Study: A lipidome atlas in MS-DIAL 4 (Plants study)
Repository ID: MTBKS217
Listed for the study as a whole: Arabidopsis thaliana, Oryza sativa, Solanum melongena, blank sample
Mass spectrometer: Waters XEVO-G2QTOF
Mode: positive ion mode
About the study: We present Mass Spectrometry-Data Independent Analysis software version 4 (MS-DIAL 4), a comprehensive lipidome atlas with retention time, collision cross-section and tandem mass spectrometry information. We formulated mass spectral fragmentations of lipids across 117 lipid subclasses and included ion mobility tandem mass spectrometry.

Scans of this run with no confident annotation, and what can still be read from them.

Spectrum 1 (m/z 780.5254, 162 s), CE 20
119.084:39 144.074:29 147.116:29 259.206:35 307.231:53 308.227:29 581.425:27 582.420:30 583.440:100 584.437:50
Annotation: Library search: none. No formula scored well.

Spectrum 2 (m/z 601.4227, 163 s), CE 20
119.087:40[C9H11+] 121.102:33 133.102:42[C10H13+] 145.101:49[C11H13+] 147.118:27[C11H15+] 157.101:46[C12H13+] 159.117:43[C12H15+] 165.092:54[C10H13O2+] 171.117:40[C13H15+] 221.153:100
Annotation: The ion is C40H57O4+. Likely class: Prenol lipids.

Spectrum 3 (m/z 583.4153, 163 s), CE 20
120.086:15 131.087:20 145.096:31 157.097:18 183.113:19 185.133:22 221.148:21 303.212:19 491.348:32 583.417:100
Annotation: Best ion formula, uncertain: C40H55O3+. A better scan would help confirm this. Some main peaks are unassigned, so the spectrum may be mixed.

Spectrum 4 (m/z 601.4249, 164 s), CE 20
107.086:29[C8H11+] 119.087:38[C9H11+] 121.102:31 133.102:30[C10H13+] 145.102:38[C11H13+] 157.101:39[C12H13+] 159.117:44[C12H15+] 165.091:43[C10H13O2+] 171.117:33[C13H15+] 221.152:100
Annotation: The ion is C40H57O4+. Likely class: Prenol lipids.

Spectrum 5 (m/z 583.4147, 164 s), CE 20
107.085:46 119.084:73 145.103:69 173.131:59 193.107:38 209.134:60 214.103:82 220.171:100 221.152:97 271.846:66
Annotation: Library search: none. No formula scored well.

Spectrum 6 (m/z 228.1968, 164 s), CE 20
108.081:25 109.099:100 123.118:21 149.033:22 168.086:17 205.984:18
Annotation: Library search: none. No formula scored well. Fragments with one fitting formula: 123.118 C9H15+.

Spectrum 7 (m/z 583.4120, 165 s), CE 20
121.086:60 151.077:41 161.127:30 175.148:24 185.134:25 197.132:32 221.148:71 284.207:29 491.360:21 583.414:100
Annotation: Best ion formula, uncertain: C40H55O3+. A better scan would help confirm this.

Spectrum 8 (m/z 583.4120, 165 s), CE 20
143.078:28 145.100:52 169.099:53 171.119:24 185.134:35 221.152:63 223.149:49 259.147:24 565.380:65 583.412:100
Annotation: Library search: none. No formula scored well.

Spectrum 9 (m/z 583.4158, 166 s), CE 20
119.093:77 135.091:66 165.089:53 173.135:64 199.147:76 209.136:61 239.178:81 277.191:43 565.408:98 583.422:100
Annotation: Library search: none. No formula scored well. Losses from the precursor: H2O to 565.408.

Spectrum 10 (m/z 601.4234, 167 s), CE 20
107.087:35 119.087:35[C9H11+] 121.101:34 133.102:37[C10H13+] 145.101:47[C11H13+] 157.102:59[C12H13+] 159.118:38[C12H15+] 165.093:68[C10H13O2+] 171.116:37 221.150:100
Annotation: The ion is C40H57O4+. Likely class: Prenol lipids.

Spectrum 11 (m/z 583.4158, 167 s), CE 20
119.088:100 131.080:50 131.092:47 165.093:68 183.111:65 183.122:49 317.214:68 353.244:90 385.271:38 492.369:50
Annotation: Best ion formula, uncertain: C40H55O3+. A better scan would help confirm this. Some main peaks are unassigned, so the spectrum may be mixed.

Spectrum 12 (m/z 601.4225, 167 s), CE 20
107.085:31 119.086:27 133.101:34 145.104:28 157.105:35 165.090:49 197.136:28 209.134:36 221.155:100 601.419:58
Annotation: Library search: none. No formula scored well. Fragments with one fitting formula: 133.101 C10H13+, 119.086 C9H11+, 107.085 C8H11+.

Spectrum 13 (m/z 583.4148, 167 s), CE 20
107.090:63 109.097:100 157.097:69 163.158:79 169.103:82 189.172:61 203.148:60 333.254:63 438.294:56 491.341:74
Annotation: Best ion formula, uncertain: C40H55O3+. A better scan would help confirm this. Some main peaks are unassigned, so the spectrum may be mixed.

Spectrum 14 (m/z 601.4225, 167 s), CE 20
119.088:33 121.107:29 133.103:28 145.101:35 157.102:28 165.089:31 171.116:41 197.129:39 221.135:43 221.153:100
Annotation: The ion is C40H57O4+.

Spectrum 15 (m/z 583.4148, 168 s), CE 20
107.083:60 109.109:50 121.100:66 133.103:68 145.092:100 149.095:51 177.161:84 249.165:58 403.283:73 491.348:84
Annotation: The ion is C40H55O3+. This ion alone may not settle the call. Some main peaks are unassigned, so the spectrum may be mixed.
